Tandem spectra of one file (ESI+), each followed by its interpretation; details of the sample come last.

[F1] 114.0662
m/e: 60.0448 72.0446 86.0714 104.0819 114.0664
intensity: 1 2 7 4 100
Losses from the precursor: CO to 86.0714. Fragments: 86.0714 C3H8N3+, 72.0446 C3H6NO+, 60.0448 C2H6NO+. Likely Creatinine, CN1CC(=O)NC1=N (C4H7N3O, [M+H]+). Eluted at 0.4 min. Collision energy 53.
Candidates, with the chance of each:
- 0.71 Creatinine, CN1CC(=O)NC1=N as [M+H]+
- 0.05 Creatine, CN(CC(=O)O)C(=N)N as [M+H-H2O]+
- 0.24 none of these

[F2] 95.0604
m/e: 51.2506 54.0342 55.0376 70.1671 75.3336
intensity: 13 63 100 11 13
Composition C5H7N2+; not identified further. May be an in-source fragment. Some main peaks are unassigned, so the spectrum may be mixed. Eluted at 0.2 min. Collision energy 53.

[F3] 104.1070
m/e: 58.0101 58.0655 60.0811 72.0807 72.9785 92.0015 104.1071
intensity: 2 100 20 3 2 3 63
Losses from the precursor: C2H6O to 58.0655. [M]+ of C5H14NO; a weak lead is Choline, C[N+](C)(C)CCO or something close to it. The spectrum may be mixed. Eluted at 0.3 min. Collision energy 53.
Candidates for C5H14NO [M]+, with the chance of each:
- 0.46 Choline, C[N+](C)(C)CCO
- 0.54 none of these

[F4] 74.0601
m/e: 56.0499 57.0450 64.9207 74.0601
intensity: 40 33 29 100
Losses from the precursor: H2O to 56.0499. C3H8NO+; most likely C3H7NO as [M+H]+. No structure assigned. The spectrum may be mixed. Eluted at 0.3 min. Collision energy 53.

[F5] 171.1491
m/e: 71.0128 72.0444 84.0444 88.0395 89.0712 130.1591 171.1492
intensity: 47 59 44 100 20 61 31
Composition C9H19N2O+; not identified further. A better scan would help confirm this. Some main peaks are unassigned, so the spectrum may be mixed. Eluted at 0.3 min. Collision energy 53.

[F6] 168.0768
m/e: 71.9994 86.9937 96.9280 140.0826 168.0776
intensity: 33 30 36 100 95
Losses from the precursor: CO to 140.0826. C7H10N3O2+; most likely C7H9N3O2 as [M+H]+. No structure assigned. Eluted at 0.3 min. Collision energy 53.
Candidates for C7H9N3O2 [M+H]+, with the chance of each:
- 0.07 3-acetyl-1-methyl-6-methylidene-4H-1,2,4-triazin-5-one, C=C1C(=O)NC(C(C)=O)=NN1C
- 0.03 N-(2,4-dimethyl-6-oxo-1H-pyrimidin-5-yl)formamide, Cc1nc(C)c(NC=O)c(=O)[nH]1
- 0.90 none of these

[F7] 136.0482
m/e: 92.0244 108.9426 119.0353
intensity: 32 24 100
Composition C4H7N3NaO+; not identified further. This ion alone may not settle the call. The spectrum may be mixed. Eluted at 0.3 min. Collision energy 53.

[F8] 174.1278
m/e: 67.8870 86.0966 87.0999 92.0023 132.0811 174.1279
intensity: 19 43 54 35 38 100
Losses from the precursor: C3H6 to 132.0811. Fragment formulas: 132.0811 C9H10N+, 86.0966 C5H12N+. Best ion formula, uncertain: C12H16N+. Eluted at 0.3 min. Collision energy 53.

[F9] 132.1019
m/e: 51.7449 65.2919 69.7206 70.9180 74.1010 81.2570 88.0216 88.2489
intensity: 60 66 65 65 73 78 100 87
Composition C6H14NO2+; not identified further. Some main peaks are unassigned, so the spectrum may be mixed. Eluted at 0.3 min. Collision energy 53.

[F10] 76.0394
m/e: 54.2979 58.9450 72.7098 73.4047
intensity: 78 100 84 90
Composition C2H6NO2+; not identified further. A better scan would help confirm this. Some main peaks are unassigned, so the spectrum may be mixed. Eluted at 0.2 min. Collision energy 53.

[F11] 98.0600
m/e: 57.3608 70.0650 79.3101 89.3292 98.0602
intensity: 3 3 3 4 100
Losses from the precursor: CO to 70.0650. Composition C5H8NO+; not identified further. A better scan would help confirm this. Eluted at 0.2 min. Collision energy 53.

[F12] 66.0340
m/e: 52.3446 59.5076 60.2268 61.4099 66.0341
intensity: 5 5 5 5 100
Best ion formula, uncertain: C4H4N+. This ion alone may not settle the call. Eluted at 0.3 min. Collision energy 53.

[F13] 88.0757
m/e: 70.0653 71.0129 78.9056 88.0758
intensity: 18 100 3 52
C4H10NO+; most likely C4H9NO as [M+H]+. No structure assigned. The spectrum may be mixed. Eluted at 0.2 min. Collision energy 53.

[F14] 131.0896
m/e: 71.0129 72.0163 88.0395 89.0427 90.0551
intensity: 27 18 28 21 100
C6H12NO2+; most likely C6H11NO2 as [M+H]+. No structure assigned. The selected precursor is its M+1 isotope peak. The spectrum may be mixed. Eluted at 0.3 min. Collision energy 53.

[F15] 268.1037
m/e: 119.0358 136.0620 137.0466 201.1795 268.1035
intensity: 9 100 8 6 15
Losses from the precursor: C5H8O4 to 136.0620. Peaks explained: 137.0466 C5H5N4O+, 136.0620 C5H6N5+, 119.0358 C5H3N4+. Likely Adenosine, Nc1ncnc2c1ncn2C1OC(CO)C(O)C1O (C10H13N5O4, [M+H]+). Eluted at 0.2 min. Collision energy 53.
Candidates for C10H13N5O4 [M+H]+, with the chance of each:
- 0.84 Adenosine, Nc1ncnc2c1ncn2C1OC(CO)C(O)C1O
- 0.16 none of these

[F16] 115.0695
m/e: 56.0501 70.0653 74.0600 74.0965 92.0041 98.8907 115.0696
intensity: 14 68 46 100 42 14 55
Best ion formula, uncertain: C4H8N3O+. The selected precursor is its M+1 isotope peak. Eluted at 0.2 min. Collision energy 53.

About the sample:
Species: Mus musculus
Acquired on: Thermo Q Exactive Orbitrap
Material: duodenum intestinal content
Time: 4 h after injection
Treatment: vehicle (saline)
Sample: sample source: Intestinal content; treatment group: Vehicle; chromatography: HILIC; Merck SeQuant ZIC-HILIC (150 x 2.1 mm, 5 µm)
Study: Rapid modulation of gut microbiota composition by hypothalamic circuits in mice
